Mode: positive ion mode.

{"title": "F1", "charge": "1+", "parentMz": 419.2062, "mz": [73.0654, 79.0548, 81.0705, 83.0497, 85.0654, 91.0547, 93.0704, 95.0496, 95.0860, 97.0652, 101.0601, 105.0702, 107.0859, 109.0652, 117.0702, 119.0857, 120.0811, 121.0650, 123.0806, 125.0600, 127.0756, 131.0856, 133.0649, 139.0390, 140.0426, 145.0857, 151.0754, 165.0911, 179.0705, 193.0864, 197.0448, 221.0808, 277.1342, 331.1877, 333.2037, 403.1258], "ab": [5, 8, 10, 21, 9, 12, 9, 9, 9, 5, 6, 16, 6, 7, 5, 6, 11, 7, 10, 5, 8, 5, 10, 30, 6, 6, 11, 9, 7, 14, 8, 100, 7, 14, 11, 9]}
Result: Tentative formulas, best first: C23H31O7+ (82% of fragment height). If right, neutral C23H30O7, [M+H]+. Under C23H31O7+: fragment formulas: 221.0808 C12H13O4+, 197.0448 C9H9O5+, 193.0864 C11H13O3+, 179.0705 C10H11O3+, 165.0911 C10H13O2+, 151.0754 C9H11O2+, 145.0857 C7H13O3+, 139.0390 C7H7O3+, 133.0649 C9H9O+, 131.0856 C10H11+, 127.0756 C7H11O2+, 125.0600 C7H9O2+, 123.0806 C8H11O+, 121.0650 C8H9O+, 119.0857 C9H11+, 117.0702 C9H9+, 109.0652 C7H9O+, 107.0859 C8H11+, 105.0702 C8H9+, 101.0601 C5H9O2+, 97.0652 C6H9O+, 95.0860 C7H11+, 95.0496 C6H7O+, 93.0704 C7H9+, 91.0547 C7H7+, 85.0654 C5H9O+, 83.0497 C5H7O+, 81.0705 C6H9+, 79.0548 C6H7+, 73.0654 C4H9O+. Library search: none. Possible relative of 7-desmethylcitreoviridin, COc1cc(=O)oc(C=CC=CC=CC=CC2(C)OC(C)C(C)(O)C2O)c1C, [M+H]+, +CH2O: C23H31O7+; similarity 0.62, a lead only. Retention time: 10.1 min.

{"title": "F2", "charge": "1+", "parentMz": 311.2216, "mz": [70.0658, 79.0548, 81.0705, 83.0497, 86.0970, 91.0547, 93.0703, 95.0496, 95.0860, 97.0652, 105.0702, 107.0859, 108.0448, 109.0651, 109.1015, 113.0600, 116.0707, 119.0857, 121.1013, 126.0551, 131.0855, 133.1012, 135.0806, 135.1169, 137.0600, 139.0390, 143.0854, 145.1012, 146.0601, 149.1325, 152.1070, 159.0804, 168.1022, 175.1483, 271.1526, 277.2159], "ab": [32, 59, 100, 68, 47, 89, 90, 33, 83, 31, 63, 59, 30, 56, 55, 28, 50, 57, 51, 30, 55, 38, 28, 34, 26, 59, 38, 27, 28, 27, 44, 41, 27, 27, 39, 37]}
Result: Fragments with one fitting formula: 149.1325 C11H17+, 139.0390 C7H7O3+, 137.0600 C8H9O2+, 135.1169 C10H15+, 135.0806 C9H11O+, 133.1012 C10H13+, 121.1013 C9H13+, 119.0857 C9H11+, 113.0600 C6H9O2+, 109.1015 C8H13+, 109.0651 C7H9O+, 108.0448 C6H6NO+, 107.0859 C8H11+, 105.0702 C8H9+, 97.0652 C6H9O+, 95.0860 C7H11+, 95.0496 C6H7O+, 93.0703 C7H9+, 91.0547 C7H7+, 86.0970 C5H12N+, 83.0497 C5H7O+, 81.0705 C6H9+, 79.0548 C6H7+. Often a marker: 91.0547 (benzyl or tropylium), 86.0970 (leucine or isoleucine immonium); isomers are possible. Formula: undetermined. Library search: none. Retention time: 10.2 min.

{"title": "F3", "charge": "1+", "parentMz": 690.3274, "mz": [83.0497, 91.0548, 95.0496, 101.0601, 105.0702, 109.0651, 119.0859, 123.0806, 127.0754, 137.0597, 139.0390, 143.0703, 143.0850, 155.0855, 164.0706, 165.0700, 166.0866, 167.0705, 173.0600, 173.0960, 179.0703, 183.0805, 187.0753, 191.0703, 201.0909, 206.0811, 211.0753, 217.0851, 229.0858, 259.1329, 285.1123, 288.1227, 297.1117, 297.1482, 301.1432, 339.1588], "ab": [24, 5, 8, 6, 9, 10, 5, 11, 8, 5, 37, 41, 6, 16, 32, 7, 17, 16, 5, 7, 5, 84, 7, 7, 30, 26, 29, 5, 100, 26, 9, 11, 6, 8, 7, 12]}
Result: Tentative formulas, best first: C39H48NO10+ (100% of fragment height). If right, neutral C39H47NO10, [M+H]+. Under C39H48NO10+: assigned ions: 339.1588 C21H23O4+, 301.1432 C18H21O4+, 297.1482 C19H21O3+, 297.1117 C18H17O4+, 288.1227 C16H18NO4+, 285.1123 C17H17O4+, 259.1329 C16H19O3+, 229.0858 C14H13O3+, 211.0753 C14H11O2+, 206.0811 C11H12NO3+, 201.0909 C13H13O2+, 191.0703 C11H11O3+, 187.0753 C12H11O2+, 183.0805 C13H11O+, 179.0703 C10H11O3+, 173.0960 C12H13O+, 173.0600 C11H9O2+, 167.0705 C9H11O3+, 166.0866 C9H12NO2+, 165.0700 C13H9+, 164.0706 C9H10NO2+, 155.0855 C12H11+, 143.0850 C11H11+, 143.0703 C7H11O3+, 139.0390 C7H7O3+, 137.0597 C8H9O2+, 127.0754 C7H11O2+, 123.0806 C8H11O+, 119.0859 C9H11+, 109.0651 C7H9O+, 105.0702 C8H9+, 101.0601 C5H9O2+, 95.0496 C6H7O+, 91.0548 C7H7+, 83.0497 C5H7O+. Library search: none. Retention time: 10.2 min.

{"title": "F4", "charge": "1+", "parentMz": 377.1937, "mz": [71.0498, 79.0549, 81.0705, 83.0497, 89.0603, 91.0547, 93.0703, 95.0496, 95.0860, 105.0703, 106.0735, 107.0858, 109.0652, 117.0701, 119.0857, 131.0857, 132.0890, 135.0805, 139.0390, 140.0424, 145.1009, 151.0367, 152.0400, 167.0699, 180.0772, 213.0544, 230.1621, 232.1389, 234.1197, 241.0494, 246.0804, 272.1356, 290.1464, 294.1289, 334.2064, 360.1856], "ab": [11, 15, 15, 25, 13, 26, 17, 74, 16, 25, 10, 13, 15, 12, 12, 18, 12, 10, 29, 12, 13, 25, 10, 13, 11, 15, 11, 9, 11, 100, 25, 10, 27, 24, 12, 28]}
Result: Best ion formula, uncertain: C19H30NaO6+. Estimated probability 0.60. Retention time: 10.3 min.
Annotated peaks: 167.0699 C9H11O3+; 151.0367 C6H8NaO3+; 145.1009 C11H13+; 139.0390 C7H7O3+; 135.0805 C9H11O+; 131.0857 C10H11+; 119.0857 C9H11+; 117.0701 C9H9+; 109.0652 C7H9O+; 107.0858 C8H11+; 105.0703 C8H9+; 95.0860 C7H11+; 95.0496 C6H7O+; 93.0703 C7H9+; 91.0547 C7H7+; 89.0603 C4H9O2+; 83.0497 C5H7O+; 81.0705 C6H9+; 79.0549 C6H7+; 71.0498 C4H7O+

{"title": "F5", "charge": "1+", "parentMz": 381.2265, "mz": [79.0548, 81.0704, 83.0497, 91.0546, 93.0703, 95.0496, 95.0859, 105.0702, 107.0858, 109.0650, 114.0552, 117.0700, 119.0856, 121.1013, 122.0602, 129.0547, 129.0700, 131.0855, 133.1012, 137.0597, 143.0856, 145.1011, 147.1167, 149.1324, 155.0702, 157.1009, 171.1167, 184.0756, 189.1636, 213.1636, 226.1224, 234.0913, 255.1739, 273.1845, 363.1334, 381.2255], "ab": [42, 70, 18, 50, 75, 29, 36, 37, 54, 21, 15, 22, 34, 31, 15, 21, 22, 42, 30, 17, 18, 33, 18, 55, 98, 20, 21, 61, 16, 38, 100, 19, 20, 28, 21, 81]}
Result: Fragments with one fitting formula: 171.1167 C13H15+, 155.0702 C8H11O3+, 149.1324 C11H17+, 147.1167 C11H15+, 145.1011 C11H13+, 143.0856 C11H11+, 133.1012 C10H13+, 131.0855 C10H11+, 129.0700 C10H9+, 129.0547 C6H9O3+, 122.0602 C7H8NO+, 121.1013 C9H13+, 119.0856 C9H11+, 117.0700 C9H9+, 114.0552 C5H8NO2+, 109.0650 C7H9O+, 107.0858 C8H11+, 105.0702 C8H9+, 95.0859 C7H11+, 95.0496 C6H7O+, 93.0703 C7H9+, 91.0546 C7H7+, 83.0497 C5H7O+, 81.0704 C6H9+, 79.0548 C6H7+. Often a marker: 91.0546 (benzyl or tropylium); isomers are possible. Formula: undetermined. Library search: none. Retention time: 10.0 min.

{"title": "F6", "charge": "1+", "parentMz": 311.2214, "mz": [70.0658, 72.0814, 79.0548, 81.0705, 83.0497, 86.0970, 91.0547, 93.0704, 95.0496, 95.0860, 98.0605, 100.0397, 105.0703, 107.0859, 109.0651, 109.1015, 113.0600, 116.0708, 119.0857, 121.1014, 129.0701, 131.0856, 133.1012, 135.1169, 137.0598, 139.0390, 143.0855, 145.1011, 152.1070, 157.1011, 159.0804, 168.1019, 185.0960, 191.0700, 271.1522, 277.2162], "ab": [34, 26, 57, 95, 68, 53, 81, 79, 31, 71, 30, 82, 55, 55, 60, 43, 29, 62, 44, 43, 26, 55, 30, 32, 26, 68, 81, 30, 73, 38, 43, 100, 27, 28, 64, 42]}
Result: Fragments with one fitting formula: 139.0390 C7H7O3+, 135.1169 C10H15+, 133.1012 C10H13+, 121.1014 C9H13+, 119.0857 C9H11+, 113.0600 C6H9O2+, 109.1015 C8H13+, 109.0651 C7H9O+, 107.0859 C8H11+, 105.0703 C8H9+, 100.0397 C4H6NO2+, 98.0605 C5H8NO+, 95.0860 C7H11+, 95.0496 C6H7O+, 93.0704 C7H9+, 91.0547 C7H7+, 86.0970 C5H12N+, 83.0497 C5H7O+, 81.0705 C6H9+, 79.0548 C6H7+. Often a marker: 91.0547 (benzyl or tropylium), 86.0970 (leucine or isoleucine immonium); isomers are possible. Formula: undetermined. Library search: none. Retention time: 10.1 min.

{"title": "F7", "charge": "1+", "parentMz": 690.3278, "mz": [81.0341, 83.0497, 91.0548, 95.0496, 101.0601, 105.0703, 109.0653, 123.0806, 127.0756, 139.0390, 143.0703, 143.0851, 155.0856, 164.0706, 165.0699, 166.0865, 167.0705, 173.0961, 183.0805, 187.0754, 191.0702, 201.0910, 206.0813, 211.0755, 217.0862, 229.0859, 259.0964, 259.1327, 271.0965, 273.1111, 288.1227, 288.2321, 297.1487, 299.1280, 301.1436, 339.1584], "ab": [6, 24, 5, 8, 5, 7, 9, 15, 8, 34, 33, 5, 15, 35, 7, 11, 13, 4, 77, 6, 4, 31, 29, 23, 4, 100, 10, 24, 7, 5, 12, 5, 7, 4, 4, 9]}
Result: Tentative formulas, best first: C39H48NO10+ (97% of fragment height). If right, neutral C39H47NO10, [M+H]+. Under C39H48NO10+: assigned ions: 301.1436 C18H21O4+, 299.1280 C18H19O4+, 297.1487 C19H21O3+, 288.2321 C19H30NO+, 288.1227 C16H18NO4+, 271.0965 C16H15O4+, 259.1327 C16H19O3+, 259.0964 C15H15O4+, 229.0859 C14H13O3+, 217.0862 C13H13O3+, 211.0755 C14H11O2+, 206.0813 C11H12NO3+, 201.0910 C13H13O2+, 191.0702 C11H11O3+, 187.0754 C12H11O2+, 183.0805 C13H11O+, 173.0961 C12H13O+, 167.0705 C9H11O3+, 166.0865 C9H12NO2+, 165.0699 C13H9+, 164.0706 C9H10NO2+, 155.0856 C12H11+, 143.0851 C11H11+, 143.0703 C7H11O3+, 139.0390 C7H7O3+, 127.0756 C7H11O2+, 123.0806 C8H11O+, 109.0653 C7H9O+, 105.0703 C8H9+, 101.0601 C5H9O2+, 95.0496 C6H7O+, 91.0548 C7H7+, 83.0497 C5H7O+, 81.0341 C5H5O+. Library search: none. Retention time: 10.1 min.

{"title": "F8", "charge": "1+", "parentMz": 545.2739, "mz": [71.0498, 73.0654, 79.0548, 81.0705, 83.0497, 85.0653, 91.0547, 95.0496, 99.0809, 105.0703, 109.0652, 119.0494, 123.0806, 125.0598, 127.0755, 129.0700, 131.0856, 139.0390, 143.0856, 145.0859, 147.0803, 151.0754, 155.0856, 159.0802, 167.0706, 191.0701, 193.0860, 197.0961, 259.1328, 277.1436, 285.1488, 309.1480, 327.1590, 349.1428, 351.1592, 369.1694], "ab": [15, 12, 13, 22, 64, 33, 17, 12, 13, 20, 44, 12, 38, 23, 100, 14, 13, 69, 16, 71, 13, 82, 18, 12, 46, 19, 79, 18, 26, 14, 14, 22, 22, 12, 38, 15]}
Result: Best ion formula, uncertain: C30H41O9+. Estimated probability 0.79. Retention time: 10.1 min.
Annotated peaks: 369.1694 C22H25O5+; 351.1592 C22H23O4+; 327.1590 C20H23O4+; 285.1488 C18H21O3+; 277.1436 C16H21O4+; 259.1328 C16H19O3+; 197.0961 C14H13O+; 193.0860 C11H13O3+; 191.0701 C11H11O3+; 167.0706 C9H11O3+; 159.0802 C11H11O+; 155.0856 C12H11+; 151.0754 C9H11O2+; 147.0803 C10H11O+; 145.0859 C7H13O3+; 143.0856 C11H11+; 139.0390 C7H7O3+; 131.0856 C10H11+; 129.0700 C10H9+; 127.0755 C7H11O2+; 125.0598 C7H9O2+; 123.0806 C8H11O+; 119.0494 C8H7O+; 109.0652 C7H9O+; 105.0703 C8H9+; 99.0809 C6H11O+; 95.0496 C6H7O+; 91.0547 C7H7+; 85.0653 C5H9O+; 83.0497 C5H7O+; 81.0705 C6H9+; 79.0548 C6H7+; 73.0654 C4H9O+; 71.0498 C4H7O+

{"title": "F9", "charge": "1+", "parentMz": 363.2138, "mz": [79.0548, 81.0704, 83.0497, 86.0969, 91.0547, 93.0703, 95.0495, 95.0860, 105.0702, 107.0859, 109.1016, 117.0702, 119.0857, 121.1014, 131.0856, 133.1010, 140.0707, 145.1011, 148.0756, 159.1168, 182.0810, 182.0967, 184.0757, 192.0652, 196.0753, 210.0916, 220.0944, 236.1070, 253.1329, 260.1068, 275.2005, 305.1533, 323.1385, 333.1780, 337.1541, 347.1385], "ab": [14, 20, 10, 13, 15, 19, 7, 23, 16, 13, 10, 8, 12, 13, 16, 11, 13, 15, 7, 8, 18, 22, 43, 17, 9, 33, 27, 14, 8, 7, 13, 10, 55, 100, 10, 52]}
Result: Fragments with one fitting formula: 159.1168 C12H15+, 148.0756 C9H10NO+, 145.1011 C11H13+, 140.0707 C7H10NO2+, 133.1010 C10H13+, 131.0856 C10H11+, 121.1014 C9H13+, 119.0857 C9H11+, 117.0702 C9H9+, 109.1016 C8H13+, 107.0859 C8H11+, 105.0702 C8H9+, 95.0860 C7H11+, 95.0495 C6H7O+, 93.0703 C7H9+, 91.0547 C7H7+, 86.0969 C5H12N+, 83.0497 C5H7O+, 81.0704 C6H9+, 79.0548 C6H7+. Often a marker: 91.0547 (benzyl or tropylium); isomers are possible. Formula: undetermined. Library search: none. Retention time: 10.2 min.

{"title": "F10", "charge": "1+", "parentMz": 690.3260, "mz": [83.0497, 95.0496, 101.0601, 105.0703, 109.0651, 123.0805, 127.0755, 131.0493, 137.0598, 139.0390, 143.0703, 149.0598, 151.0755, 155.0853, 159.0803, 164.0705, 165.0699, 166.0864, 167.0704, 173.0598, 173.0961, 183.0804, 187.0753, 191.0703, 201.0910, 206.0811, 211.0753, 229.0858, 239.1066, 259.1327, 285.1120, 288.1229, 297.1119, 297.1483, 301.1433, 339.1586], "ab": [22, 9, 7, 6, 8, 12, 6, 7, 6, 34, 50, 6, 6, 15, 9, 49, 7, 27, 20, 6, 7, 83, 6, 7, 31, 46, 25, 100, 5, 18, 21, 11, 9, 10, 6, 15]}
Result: Fragments with one fitting formula: 173.0961 C12H13O+, 166.0864 C9H12NO2+, 159.0803 C11H11O+, 155.0853 C12H11+, 151.0755 C9H11O2+, 143.0703 C7H11O3+, 139.0390 C7H7O3+, 137.0598 C8H9O2+, 127.0755 C7H11O2+, 123.0805 C8H11O+, 109.0651 C7H9O+, 105.0703 C8H9+, 101.0601 C5H9O2+, 95.0496 C6H7O+, 83.0497 C5H7O+. Formula: undetermined. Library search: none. Retention time: 10.2 min.

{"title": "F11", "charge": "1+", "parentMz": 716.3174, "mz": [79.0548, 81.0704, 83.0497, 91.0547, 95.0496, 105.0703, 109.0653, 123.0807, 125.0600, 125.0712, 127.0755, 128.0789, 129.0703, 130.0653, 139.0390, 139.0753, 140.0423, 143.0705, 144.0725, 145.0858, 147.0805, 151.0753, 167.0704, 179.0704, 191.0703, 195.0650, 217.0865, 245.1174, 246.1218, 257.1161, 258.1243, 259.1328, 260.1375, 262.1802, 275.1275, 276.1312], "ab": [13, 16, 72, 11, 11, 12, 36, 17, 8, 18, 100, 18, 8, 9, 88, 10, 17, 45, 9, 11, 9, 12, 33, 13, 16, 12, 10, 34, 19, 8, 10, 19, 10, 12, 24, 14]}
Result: Fragments with one fitting formula: 145.0858 C7H13O3+, 143.0705 C7H11O3+, 139.0390 C7H7O3+, 130.0653 C9H8N+, 129.0703 C10H9+, 127.0755 C7H11O2+, 125.0712 C6H9N2O+, 125.0600 C7H9O2+, 123.0807 C8H11O+, 109.0653 C7H9O+, 105.0703 C8H9+, 95.0496 C6H7O+, 91.0547 C7H7+, 83.0497 C5H7O+, 81.0704 C6H9+, 79.0548 C6H7+. Tentative formulas, best first: C39H46N3O10+ (92% of fragment height). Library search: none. Retention time: 10.1 min.

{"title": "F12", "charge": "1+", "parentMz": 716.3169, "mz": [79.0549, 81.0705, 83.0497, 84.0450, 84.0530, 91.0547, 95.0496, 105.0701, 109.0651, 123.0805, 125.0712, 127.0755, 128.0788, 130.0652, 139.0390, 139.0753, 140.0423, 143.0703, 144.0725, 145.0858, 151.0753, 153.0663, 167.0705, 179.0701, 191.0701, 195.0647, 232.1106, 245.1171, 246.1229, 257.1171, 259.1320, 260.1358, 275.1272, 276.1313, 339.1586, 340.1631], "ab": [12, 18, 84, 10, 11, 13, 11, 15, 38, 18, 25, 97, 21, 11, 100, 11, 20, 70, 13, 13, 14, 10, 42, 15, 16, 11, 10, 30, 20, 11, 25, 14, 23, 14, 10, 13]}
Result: Fragments with one fitting formula: 167.0705 C9H11O3+, 153.0663 C7H9N2O2+, 145.0858 C7H13O3+, 143.0703 C7H11O3+, 139.0390 C7H7O3+, 130.0652 C9H8N+, 127.0755 C7H11O2+, 125.0712 C6H9N2O+, 123.0805 C8H11O+, 109.0651 C7H9O+, 105.0701 C8H9+, 95.0496 C6H7O+, 91.0547 C7H7+, 84.0450 C4H6NO+, 83.0497 C5H7O+, 81.0705 C6H9+. Formula: undetermined. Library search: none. Retention time: 10.1 min.

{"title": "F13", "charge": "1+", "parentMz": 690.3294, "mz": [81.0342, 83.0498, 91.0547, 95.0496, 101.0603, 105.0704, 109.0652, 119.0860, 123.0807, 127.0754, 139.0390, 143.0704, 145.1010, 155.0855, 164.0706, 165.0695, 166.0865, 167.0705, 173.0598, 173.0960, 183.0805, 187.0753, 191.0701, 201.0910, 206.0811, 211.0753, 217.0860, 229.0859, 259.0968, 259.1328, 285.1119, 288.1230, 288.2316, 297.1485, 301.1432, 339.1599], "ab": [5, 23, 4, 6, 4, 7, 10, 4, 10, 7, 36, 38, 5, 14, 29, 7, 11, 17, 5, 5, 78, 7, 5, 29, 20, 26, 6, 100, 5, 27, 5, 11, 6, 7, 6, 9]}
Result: Fragments with one fitting formula: 173.0960 C12H13O+, 167.0705 C9H11O3+, 166.0865 C9H12NO2+, 155.0855 C12H11+, 143.0704 C7H11O3+, 139.0390 C7H7O3+, 127.0754 C7H11O2+, 123.0807 C8H11O+, 109.0652 C7H9O+, 105.0704 C8H9+, 95.0496 C6H7O+. Tentative formulas, best first: C36H52NO10S+ (92% of fragment height). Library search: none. Retention time: 10.1 min.

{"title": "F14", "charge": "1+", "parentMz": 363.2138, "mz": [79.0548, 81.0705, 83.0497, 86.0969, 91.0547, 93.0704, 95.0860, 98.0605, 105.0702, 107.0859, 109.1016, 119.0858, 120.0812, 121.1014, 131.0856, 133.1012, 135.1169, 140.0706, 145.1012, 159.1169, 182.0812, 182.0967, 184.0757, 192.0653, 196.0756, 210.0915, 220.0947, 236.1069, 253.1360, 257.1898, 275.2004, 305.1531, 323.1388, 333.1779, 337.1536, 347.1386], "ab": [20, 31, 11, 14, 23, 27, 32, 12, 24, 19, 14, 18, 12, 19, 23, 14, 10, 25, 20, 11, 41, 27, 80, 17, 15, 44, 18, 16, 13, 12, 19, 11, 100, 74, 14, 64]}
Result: Fragments with one fitting formula: 159.1169 C12H15+, 145.1012 C11H13+, 140.0706 C7H10NO2+, 135.1169 C10H15+, 133.1012 C10H13+, 131.0856 C10H11+, 121.1014 C9H13+, 120.0812 C8H10N+, 119.0858 C9H11+, 109.1016 C8H13+, 107.0859 C8H11+, 105.0702 C8H9+, 98.0605 C5H8NO+, 95.0860 C7H11+, 93.0704 C7H9+, 91.0547 C7H7+, 86.0969 C5H12N+, 83.0497 C5H7O+, 81.0705 C6H9+, 79.0548 C6H7+. Often a marker: 91.0547 (benzyl or tropylium); isomers are possible. Formula: undetermined. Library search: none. Retention time: 10.3 min.

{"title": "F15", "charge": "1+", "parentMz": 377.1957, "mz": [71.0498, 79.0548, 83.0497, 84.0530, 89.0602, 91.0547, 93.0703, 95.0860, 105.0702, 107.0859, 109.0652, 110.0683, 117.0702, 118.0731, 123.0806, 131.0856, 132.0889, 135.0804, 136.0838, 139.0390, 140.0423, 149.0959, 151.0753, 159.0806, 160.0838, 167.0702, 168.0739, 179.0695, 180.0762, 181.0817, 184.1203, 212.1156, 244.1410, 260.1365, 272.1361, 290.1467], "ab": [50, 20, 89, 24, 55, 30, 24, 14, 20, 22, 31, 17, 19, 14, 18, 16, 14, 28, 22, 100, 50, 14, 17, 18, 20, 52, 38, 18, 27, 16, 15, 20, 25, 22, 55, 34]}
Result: Ion C21H29O6+, likely [M+H]+ of C21H28O6; structure open. Estimated probability 0.88. Retention time: 10.1 min.
Annotated peaks: 167.0702 C9H11O3+; 159.0806 C11H11O+; 151.0753 C9H11O2+; 149.0959 C10H13O+; 139.0390 C7H7O3+; 135.0804 C9H11O+; 131.0856 C10H11+; 123.0806 C8H11O+; 117.0702 C9H9+; 109.0652 C7H9O+; 107.0859 C8H11+; 105.0702 C8H9+; 95.0860 C7H11+; 93.0703 C7H9+; 91.0547 C7H7+; 83.0497 C5H7O+; 79.0548 C6H7+; 71.0498 C4H7O+
Chance of each structure for C21H28O6 [M+H]+: 0.38 COc1cc(=O)oc(C=CC=CC(C)=CC2(C)OC(C)C(C)(O)C2O)c1C; 0.62 not listed

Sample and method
Species named by the depositors: Streptomyces
Acquired on: Q Exactive
Sample metadata: genotype: wild type; extract: methanol
Data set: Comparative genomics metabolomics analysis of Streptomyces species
